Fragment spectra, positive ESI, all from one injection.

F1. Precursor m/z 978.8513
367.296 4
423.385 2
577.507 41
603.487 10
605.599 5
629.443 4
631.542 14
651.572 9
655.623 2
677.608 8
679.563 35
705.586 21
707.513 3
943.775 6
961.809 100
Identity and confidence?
The ion is C63H112NO6+. Retention 28.2 min.

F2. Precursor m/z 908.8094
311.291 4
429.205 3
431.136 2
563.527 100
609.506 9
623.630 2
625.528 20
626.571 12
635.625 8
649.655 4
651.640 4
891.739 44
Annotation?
The ion is C59H106NO5+. Retention 28.3 min.

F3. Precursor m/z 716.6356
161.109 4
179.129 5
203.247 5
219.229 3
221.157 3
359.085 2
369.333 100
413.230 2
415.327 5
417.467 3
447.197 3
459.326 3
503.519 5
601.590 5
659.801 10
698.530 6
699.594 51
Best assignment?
Tentative composition C49H82NO2+. A better scan would help confirm this. Some main peaks are unassigned, so the spectrum may be mixed. Retention 28.3 min.

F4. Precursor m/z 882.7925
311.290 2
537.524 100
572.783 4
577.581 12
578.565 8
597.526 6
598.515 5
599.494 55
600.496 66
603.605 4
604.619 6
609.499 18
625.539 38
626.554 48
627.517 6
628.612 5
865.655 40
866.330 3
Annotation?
Tentative composition C57H104NO5+. Retention 28.3 min.

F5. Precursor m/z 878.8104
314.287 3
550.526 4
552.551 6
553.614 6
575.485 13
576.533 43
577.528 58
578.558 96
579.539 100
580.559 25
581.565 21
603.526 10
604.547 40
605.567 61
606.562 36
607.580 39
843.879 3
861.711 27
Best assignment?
The ion is C55H106NO6+. The selected precursor is its M+2 isotope peak. Retention 28.4 min.

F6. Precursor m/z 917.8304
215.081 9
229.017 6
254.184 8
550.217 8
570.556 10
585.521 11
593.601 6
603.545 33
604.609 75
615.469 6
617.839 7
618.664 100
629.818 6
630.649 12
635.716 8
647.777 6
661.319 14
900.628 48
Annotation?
Tentative composition C57H109N2O6+. Another ion of the same compound would help confirm this. Retention 28.4 min.

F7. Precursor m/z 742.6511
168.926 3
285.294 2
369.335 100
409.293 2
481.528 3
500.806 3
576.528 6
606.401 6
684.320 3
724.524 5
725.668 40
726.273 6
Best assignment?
Tentative composition C51H84NO2+. A better scan would help confirm this. Some main peaks are unassigned, so the spectrum may be mixed. Retention 28.5 min.

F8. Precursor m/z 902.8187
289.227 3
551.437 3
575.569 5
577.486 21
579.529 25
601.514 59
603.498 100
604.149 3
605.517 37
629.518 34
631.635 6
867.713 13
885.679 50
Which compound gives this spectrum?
Tentative composition C57H108NO6+. Retention 28.5 min.

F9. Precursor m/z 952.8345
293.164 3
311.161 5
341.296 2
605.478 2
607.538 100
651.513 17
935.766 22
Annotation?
Tentative composition C61H110NO6+. Retention 28.6 min.

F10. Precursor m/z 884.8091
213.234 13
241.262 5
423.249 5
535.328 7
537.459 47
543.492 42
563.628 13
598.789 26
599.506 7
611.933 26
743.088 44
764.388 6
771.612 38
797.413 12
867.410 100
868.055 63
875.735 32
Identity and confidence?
Tentative composition C57H106NO5+. A better scan would help confirm this. Some main peaks are unassigned, so the spectrum may be mixed. Retention 28.6 min.

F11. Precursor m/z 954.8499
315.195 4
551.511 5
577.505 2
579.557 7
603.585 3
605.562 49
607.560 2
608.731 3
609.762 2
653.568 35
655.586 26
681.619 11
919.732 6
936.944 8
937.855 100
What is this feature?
Tentative composition C61H112NO6+. Retention 28.6 min.

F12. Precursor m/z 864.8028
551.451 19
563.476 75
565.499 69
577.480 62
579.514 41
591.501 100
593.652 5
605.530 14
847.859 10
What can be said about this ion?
The ion is C54H106NO6+. A better scan would help confirm this. Some main peaks are unassigned, so the spectrum may be mixed. Retention 28.6 min.

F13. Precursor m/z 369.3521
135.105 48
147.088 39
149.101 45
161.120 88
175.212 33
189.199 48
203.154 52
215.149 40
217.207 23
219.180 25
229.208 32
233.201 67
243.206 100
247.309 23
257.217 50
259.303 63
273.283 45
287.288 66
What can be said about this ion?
The ion is C27H45+. A better scan would help confirm this. Some main peaks are unassigned, so the spectrum may be mixed. Retention 28.7 min.

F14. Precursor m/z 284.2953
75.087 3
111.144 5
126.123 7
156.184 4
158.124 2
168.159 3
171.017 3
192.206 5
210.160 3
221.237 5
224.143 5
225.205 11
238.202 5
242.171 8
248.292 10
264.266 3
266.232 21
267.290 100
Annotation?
Tentative composition C18H38NO+. Retention 28.7 min.

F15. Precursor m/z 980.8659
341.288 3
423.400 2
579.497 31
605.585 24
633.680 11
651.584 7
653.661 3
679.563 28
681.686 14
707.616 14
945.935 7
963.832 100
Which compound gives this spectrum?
The ion is C63H114NO6+. Retention 28.7 min.

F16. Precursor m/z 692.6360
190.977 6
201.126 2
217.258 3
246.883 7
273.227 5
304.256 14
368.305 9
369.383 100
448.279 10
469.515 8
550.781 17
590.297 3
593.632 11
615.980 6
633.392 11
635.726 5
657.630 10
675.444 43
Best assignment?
Tentative composition C47H82NO2+. A better scan would help confirm this. Some main peaks are unassigned, so the spectrum may be mixed. Retention 28.8 min.

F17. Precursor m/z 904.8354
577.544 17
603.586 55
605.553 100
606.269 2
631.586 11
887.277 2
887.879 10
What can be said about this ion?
Tentative composition C57H110NO6+. Retention 28.8 min.
Peaks:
  m/z 605.553 C39H73O4+

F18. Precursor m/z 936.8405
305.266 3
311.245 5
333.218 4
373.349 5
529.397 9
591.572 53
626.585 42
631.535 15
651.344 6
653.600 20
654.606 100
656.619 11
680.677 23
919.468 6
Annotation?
Tentative composition C61H110NO5+. A better scan would help confirm this. Retention 28.8 min.
Peaks:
  m/z 373.349 C26H45O+
  m/z 591.572 C39H75O3+
  m/z 654.606 C40H80NO5+
  m/z 656.619 C40H82NO5+

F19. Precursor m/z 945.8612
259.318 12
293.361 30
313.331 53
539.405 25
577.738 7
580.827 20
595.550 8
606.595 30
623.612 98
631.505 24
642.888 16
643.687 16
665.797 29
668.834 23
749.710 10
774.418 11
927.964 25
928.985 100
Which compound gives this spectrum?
Tentative composition C59H113N2O6+. Another ion of the same compound would help confirm this. Retention 28.9 min.

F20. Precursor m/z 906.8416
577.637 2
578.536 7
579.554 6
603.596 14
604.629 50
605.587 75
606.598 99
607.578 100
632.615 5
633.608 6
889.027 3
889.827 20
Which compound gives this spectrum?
Tentative composition C57H110NO6+. Class: Glycerolipids. The selected precursor is its M+2 isotope peak. Retention 28.9 min.

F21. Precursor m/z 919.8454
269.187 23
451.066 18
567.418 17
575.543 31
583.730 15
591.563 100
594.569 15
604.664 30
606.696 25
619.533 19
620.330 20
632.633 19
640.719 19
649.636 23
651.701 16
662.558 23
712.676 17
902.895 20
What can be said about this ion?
Tentative composition C57H111N2O6+. Another ion of the same compound would help confirm this. Retention 28.9 min.

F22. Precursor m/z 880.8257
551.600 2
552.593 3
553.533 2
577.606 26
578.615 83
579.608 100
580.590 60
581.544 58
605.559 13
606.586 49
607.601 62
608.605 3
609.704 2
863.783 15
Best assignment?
Tentative composition C55H108NO6+. The selected precursor is its M+2 isotope peak. Retention 28.9 min.

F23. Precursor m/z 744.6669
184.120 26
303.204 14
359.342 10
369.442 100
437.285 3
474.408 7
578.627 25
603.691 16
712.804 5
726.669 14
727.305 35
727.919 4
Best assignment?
Tentative composition C51H86NO2+. A better scan would help confirm this. Some main peaks are unassigned, so the spectrum may be mixed. Retention 29.0 min.

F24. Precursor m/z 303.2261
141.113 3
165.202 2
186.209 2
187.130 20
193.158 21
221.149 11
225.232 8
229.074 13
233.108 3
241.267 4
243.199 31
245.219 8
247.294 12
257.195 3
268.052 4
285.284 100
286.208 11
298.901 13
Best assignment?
Tentative composition C13H32N2NaO4+. Another ion of the same compound would help confirm this. Some main peaks are unassigned, so the spectrum may be mixed. Retention 29.1 min.

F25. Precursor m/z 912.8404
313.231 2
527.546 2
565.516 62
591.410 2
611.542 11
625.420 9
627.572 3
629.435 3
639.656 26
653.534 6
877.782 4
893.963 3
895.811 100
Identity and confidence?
Tentative composition C59H110NO5+. Retention 29.1 min.
Peaks:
  m/z 611.542 C41H71O3+
  m/z 895.811 C59H107O5+ (loss of NH3)

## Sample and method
Species: Homo sapiens
Mass spectrometer: LTQ Orbitrap Velos
Run details: material: cells; strain: HEK293T-ACE2; treatment: mock infection
Dataset: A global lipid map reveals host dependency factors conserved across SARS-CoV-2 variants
